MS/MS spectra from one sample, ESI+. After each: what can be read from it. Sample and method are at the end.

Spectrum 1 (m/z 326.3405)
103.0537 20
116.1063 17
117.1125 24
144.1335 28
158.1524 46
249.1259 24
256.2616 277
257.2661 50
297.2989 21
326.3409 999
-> Likely amylamine-C16:0, CCCCCCCCCCCCCCCC(=O)NCCCCC or a close isomer (C21H43NO, [M+H]+). This scan alone may not settle the call. Retention time: 547 s.
Fragment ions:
  326.3409: C21H44NO+ precursor
  256.2616: C16H34NO+ loss of C5H10
  116.1063: C6H14NO+
Structure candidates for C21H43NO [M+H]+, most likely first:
  amylamine-C16:0, CCCCCCCCCCCCCCCC(=O)NCCCCC (0.25)
  N-dodecylnonanamide, CCCCCCCCCCCCNC(=O)CCCCCCCC (0.05)
  N-(3-methylbutyl)hexadecanamide, CCCCCCCCCCCCCCCC(=O)NCCC(C)C (0.03)
  none of these (0.67)

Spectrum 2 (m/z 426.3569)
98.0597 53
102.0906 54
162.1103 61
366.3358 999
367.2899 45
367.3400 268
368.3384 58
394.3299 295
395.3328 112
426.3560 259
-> Best ion formula, uncertain: C25H48NO4+. Retention time: 551 s.
Fragment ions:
  426.3560: C25H48NO4+ precursor
  394.3299: C24H44NO3+ loss of CH4O
  366.3358: C23H44NO2+ loss of C2H4O2
  102.0906: C5H12NO+
  98.0597: C5H8NO+

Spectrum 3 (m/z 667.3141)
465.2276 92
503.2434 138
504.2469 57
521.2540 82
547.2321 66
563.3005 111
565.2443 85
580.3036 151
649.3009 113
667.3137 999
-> Best ion formula, uncertain: C38H43N4O7+. Retention time: 554 s.
Fragment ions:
  667.3137: C38H43N4O7+ precursor
  649.3009: C38H41N4O6+ loss of H2O
  580.3036: C37H42NO5+ loss of CHN3O2
  565.2443: C33H33N4O5+
  547.2321: C33H31N4O4+
  521.2540: C32H33N4O3+

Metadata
Sample origin: Alcyonacea (coral)
Instrument: maXis 4G
Study design: Extracts of coral samples and some cyanobacterial collections were profiled by LC-MS/MS for a GNPS molecular networking survey.
Preparation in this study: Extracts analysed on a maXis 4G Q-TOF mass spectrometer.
Material: coral extract
Method: maXis 4G, LC-MS/MS
Project: SIO coral
Keywords: coral
